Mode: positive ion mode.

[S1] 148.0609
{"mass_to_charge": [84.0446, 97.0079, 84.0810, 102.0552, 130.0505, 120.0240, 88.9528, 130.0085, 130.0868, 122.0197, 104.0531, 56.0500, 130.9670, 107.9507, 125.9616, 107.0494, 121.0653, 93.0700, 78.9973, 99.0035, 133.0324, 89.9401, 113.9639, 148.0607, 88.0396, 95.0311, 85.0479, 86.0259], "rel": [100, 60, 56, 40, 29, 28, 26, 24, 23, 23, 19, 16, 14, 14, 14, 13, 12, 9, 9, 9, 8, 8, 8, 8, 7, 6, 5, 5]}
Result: Likely glutamic acid, NC(CCC(=O)O)C(=O)O or a close isomer (C5H9NO4, [M+H]+). Observed at 80 s.

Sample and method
Organism or sample type: Mus musculus
Mass spectrometer: Q Exactive
Preparation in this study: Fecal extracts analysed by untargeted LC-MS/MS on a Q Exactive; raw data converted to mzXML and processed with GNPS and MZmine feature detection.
Material: feces
Dataset: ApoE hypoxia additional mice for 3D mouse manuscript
Tags: bile acids, murine
